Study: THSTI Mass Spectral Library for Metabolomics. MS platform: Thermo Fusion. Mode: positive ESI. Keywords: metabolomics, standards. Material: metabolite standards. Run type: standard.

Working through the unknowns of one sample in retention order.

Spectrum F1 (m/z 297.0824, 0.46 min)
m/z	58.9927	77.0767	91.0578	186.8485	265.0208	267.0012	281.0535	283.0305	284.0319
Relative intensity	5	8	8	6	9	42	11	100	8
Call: Reads as iron adduct ion (FeC10H25O4S+). (p = 0.68)

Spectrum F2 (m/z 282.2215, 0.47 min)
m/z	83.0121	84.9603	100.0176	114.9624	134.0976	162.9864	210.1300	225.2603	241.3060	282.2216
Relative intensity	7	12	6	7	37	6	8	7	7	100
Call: Ion formula probably C20H28N+.

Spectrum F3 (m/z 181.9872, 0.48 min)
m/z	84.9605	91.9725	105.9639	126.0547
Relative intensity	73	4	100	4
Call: Likely inorganic or metal-containing ion. (p = 0.65)

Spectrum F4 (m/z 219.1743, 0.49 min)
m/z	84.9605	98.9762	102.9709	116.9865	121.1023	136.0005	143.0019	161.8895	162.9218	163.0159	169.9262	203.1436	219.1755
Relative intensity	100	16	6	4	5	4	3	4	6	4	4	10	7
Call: Ion formula probably C15H23O+. A better scan would help confirm this. Some main peaks are unassigned, so the spectrum may be mixed.

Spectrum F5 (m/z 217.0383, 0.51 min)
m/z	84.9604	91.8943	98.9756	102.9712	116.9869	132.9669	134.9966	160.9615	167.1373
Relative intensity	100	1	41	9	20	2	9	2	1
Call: Likely inorganic or metal-containing ion. (p = 0.80)

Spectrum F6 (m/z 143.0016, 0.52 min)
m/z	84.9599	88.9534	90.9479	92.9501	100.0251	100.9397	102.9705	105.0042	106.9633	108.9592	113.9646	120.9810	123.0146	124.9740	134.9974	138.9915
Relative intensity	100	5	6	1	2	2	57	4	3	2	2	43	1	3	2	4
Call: Likely inorganic or metal-containing ion. (p = 0.80)

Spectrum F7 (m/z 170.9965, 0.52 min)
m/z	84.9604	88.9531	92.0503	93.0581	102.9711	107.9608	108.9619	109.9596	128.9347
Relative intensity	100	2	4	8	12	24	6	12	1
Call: Likely inorganic or metal-containing ion. (p = 0.80)

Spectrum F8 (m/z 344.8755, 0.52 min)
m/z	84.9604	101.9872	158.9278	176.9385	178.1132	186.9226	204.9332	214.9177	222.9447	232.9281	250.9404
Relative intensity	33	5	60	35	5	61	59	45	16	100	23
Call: Likely inorganic or metal-containing ion. (p = 0.80)

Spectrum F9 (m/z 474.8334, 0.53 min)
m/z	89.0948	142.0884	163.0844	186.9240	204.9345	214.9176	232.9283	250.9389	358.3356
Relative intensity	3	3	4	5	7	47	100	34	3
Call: Likely inorganic or metal-containing ion. (p = 0.80)

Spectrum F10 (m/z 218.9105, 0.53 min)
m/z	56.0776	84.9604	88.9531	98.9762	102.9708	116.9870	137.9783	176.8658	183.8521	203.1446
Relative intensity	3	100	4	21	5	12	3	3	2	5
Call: Likely inorganic or metal-containing ion. (p = 0.80)

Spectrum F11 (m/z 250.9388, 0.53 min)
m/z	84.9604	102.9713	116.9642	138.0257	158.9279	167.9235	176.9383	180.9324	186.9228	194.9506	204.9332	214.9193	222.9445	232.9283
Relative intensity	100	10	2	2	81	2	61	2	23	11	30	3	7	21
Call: Likely inorganic or metal-containing ion. (p = 0.80)

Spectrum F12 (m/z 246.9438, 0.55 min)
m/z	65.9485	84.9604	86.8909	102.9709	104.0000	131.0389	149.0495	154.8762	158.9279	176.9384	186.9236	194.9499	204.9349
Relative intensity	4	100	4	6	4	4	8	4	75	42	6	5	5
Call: Likely inorganic or metal-containing ion. (p = 0.80)

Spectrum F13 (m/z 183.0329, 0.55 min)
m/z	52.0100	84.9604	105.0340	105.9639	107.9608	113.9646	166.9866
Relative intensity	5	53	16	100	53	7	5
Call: Likely inorganic or metal-containing ion. (p = 0.80)

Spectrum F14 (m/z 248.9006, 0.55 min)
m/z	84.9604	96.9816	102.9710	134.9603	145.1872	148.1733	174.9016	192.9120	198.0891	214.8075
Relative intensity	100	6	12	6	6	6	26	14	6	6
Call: Likely inorganic or metal-containing ion. (p = 0.80)

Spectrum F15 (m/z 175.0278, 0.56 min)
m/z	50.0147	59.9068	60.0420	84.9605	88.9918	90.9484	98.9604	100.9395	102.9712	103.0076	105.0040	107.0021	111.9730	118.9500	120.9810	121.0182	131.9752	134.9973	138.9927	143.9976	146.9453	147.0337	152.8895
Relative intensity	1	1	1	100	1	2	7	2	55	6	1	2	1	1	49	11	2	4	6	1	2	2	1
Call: Reads as calcium adduct ion (CaC5H11O4+). (p = 0.74)

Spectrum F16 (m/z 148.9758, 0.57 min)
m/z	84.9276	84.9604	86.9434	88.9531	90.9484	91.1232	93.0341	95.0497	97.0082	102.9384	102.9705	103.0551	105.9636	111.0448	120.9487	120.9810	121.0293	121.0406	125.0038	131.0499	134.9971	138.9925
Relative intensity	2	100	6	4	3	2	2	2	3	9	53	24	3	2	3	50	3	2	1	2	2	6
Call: Likely inorganic or metal-containing ion. (p = 0.80)
